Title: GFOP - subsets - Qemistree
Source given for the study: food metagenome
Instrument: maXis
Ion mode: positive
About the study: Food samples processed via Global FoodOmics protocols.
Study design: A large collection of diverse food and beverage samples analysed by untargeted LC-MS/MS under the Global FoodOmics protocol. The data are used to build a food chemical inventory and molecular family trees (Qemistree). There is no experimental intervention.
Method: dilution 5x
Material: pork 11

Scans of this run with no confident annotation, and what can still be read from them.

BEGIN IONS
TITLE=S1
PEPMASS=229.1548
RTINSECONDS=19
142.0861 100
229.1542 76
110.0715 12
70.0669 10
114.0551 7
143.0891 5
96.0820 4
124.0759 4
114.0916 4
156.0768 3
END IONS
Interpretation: Tentatively Tmap, CC(C(=O)N1CCCC1C(=O)[O-])[N+](C)(C)C (C11H21N2O3, [M]+).
Peak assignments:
m/z 96.0820 C6H10N+ (loss of C5H11NO3)
m/z 114.0551 C5H8NO2+ (loss of C6H13NO)
m/z 124.0759 C7H10NO+ (loss of C4H11NO2)
m/z 142.0861 C7H12NO2+ (loss of C4H9NO)
m/z 229.1542 C11H21N2O3+ precursor
Structure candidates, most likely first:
Tmap, CC(C(=O)N1CCCC1C(=O)[O-])[N+](C)(C)C as [M]+, p=0.67
C[N+](C)(C)CCC(=O)N1CCCC1C(=O)O as [M]+ (in silico), p=0.03
other, p=0.30

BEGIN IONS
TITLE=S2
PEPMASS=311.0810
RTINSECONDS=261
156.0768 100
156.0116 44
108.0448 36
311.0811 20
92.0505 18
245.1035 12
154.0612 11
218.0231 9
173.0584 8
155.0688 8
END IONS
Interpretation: [M+H]+ of C12H14N4O4S, probably Sulfadimethoxine, COc1cc(NS(=O)(=O)c2ccc(N)cc2)nc(OC)n1. Likely class: Benzene and substituted derivatives.
Peak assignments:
m/z 92.0505 C6H6N+ (*c1ccc(N)cc1)
m/z 108.0448 C6H6NO+
m/z 154.0612 C6H8N3O2+ (*Nc1cc(OC)nc(OC)n1)
m/z 156.0116 C6H6NO2S+ (*S(=O)(=O)c1ccc(N)cc1)
m/z 156.0768 C6H10N3O2+ (*Nc1cc(OC)nc(OC)n1)
m/z 218.0231 C6H8N3O4S+ (*S(=O)(=O)Nc1cc(OC)nc(OC)n1)
m/z 245.1035 C12H13N4O2+ (loss of H2O2S)
m/z 311.0811 C12H15N4O4S+ precursor
Structure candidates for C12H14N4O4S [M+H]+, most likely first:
Sulfadimethoxine, COc1cc(NS(=O)(=O)c2ccc(N)cc2)nc(OC)n1, p=0.79
sulphamoprine, COc1cc(OC)nc(NS(=O)(=O)c2ccc(N)cc2)n1, p=0.09
Sulfadoxine, COc1ncnc(NS(=O)(=O)c2ccc(N)cc2)c1OC, p=0.05
other, p=0.07

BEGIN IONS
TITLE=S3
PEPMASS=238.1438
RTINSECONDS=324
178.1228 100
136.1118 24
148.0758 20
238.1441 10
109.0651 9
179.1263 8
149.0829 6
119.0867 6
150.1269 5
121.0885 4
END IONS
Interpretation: Ion C13H20NO3+, likely [M+H]+ of C13H19NO3; structure open.
Peak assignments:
m/z 109.0651 C7H9O+ (loss of C6H11NO2)
m/z 119.0867 C9H11+ (loss of C4H9NO3)
m/z 136.1118 C9H14N+ (loss of C4H6O3)
m/z 148.0758 C9H10NO+ (loss of C4H10O2)
m/z 178.1228 C11H16NO+ (loss of C2H4O2)
m/z 238.1441 C13H20NO3+ precursor

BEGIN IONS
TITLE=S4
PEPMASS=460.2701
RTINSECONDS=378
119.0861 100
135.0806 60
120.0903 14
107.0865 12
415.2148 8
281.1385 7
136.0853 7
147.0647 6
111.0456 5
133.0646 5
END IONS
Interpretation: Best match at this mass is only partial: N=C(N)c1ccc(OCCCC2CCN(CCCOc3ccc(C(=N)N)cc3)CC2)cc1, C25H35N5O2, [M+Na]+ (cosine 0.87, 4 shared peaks). Formula: undetermined. Small ions: 135.0806 C9H11O+, 119.0861 C9H11+.

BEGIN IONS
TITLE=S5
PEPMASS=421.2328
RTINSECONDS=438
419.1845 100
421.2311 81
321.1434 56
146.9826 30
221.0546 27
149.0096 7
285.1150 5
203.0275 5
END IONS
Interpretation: Composition C18H39NaO7P+; not identified further.
Peak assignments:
m/z 146.9826 C2H5NaO4P+
m/z 221.0546 C6H15NaO5P+
m/z 321.1434 C12H27NaO6P+ (loss of C6H12O)
m/z 421.2311 C18H39NaO7P+ precursor

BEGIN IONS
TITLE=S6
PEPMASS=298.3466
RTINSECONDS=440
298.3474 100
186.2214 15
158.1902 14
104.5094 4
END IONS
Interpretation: Composition C20H44N+; not identified further. Likely class: Organonitrogen compounds.
Peak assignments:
m/z 158.1902 C10H24N+ (loss of C10H20)
m/z 186.2214 C12H28N+ (loss of C8H16)
m/z 298.3474 C20H44N+ precursor

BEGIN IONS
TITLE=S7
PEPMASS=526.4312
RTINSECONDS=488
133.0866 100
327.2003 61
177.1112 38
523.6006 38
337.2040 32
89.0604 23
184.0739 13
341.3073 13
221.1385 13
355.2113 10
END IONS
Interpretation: Ion formula probably C27H60NO8+. A better scan would help confirm this.

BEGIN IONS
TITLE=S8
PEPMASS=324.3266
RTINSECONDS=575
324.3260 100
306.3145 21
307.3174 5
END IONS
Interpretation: Composition C21H42NO+; not identified further. A better scan would help confirm this.

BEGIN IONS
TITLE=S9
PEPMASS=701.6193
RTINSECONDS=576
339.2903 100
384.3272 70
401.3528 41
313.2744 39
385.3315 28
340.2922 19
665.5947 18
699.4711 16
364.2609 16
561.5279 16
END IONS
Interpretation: Ion C44H81N2O4+, likely [M+H]+ of C44H80N2O4; structure open. A better scan would help confirm this.
Peak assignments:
m/z 313.2744 C19H37O3+
m/z 339.2903 C21H39O3+
m/z 364.2609 C22H36O4+•
m/z 384.3272 C26H42NO+
m/z 401.3528 C26H45N2O+
Structure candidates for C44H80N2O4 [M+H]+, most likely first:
CCCCCCC(O)CCCCCCCCCCC(=O)NCc1cccc(CNC(=O)CCCCCCCCCCC(O)CCCCCC)c1, p=0.10
CCCCCCC(O)CCCCCCCCCCC(=O)NCc1ccc(CNC(=O)CCCCCCCCCCC(O)CCCCCC)cc1, p=0.05
other, p=0.85

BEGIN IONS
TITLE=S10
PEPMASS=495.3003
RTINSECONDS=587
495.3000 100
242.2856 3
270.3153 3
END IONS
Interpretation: Ion formula probably C33H39N2O2+. A better scan would help confirm this.

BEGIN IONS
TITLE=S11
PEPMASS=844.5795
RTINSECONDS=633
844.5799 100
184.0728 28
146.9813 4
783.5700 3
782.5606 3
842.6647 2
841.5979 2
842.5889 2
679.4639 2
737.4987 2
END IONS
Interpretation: Ion formula probably C47H84NNaO8P+. Another ion of the same compound would help confirm this.
Peak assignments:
m/z 146.9813 C2H5NaO4P+
m/z 782.5606 C46H80NaO6P+•
m/z 783.5700 C46H81NaO6P+ (loss of CH3NO2)
m/z 844.5799 C47H84NNaO8P+ precursor

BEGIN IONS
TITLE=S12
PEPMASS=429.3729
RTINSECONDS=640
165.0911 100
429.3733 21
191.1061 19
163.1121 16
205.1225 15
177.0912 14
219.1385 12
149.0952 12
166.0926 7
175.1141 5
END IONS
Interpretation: Composition C29H49O2+; not identified further. A better scan would help confirm this.
Peak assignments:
m/z 163.1121 C11H15O+
m/z 165.0911 C10H13O2+
m/z 177.0912 C11H13O2+
m/z 205.1225 C13H17O2+
m/z 219.1385 C14H19O2+
m/z 429.3733 C29H49O2+ precursor
Structure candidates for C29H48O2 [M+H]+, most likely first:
C=C(C)CCCC(C)CCCC(C)CCCC1(C)CCc2c(C)c(O)c(C)c(C)c2O1, p=0.30
C=C(C)C(CCC(C)CCCC(C)C)CCC1(C)CCc2c(C)c(O)c(C)c(C)c2O1, p=0.03
other, p=0.67

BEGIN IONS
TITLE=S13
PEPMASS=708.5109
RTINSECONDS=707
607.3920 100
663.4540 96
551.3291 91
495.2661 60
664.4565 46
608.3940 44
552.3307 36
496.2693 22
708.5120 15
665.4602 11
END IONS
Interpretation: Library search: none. Candidate ion formulas, none certain: C46H66N3O3+ (score 0.09, explains 49%). Losses from the precursor: C2H7N to 663.4540.

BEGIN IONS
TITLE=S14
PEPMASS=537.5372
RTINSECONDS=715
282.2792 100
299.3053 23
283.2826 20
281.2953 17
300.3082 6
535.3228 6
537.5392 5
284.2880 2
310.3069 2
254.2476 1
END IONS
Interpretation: Tentatively N-[2-(hexadecanoylamino)ethyl]hexadecanamide, CCCCCCCCCCCCCCCC(=O)NCCNC(=O)CCCCCCCCCCCCCCC or a related isomer (C34H68N2O2, [M+H]+).
Peak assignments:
m/z 281.2953 C18H37N2+
m/z 282.2792 C18H36NO+
m/z 537.5392 C34H69N2O2+ precursor
Structure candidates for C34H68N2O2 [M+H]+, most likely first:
N-[2-(hexadecanoylamino)ethyl]hexadecanamide, CCCCCCCCCCCCCCCC(=O)NCCNC(=O)CCCCCCCCCCCCCCC, p=0.68
other, p=0.32

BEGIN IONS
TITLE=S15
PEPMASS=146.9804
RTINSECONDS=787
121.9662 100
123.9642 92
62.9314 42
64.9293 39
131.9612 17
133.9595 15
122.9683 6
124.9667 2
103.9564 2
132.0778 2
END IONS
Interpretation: Reads as inorganic or metal-containing ion.
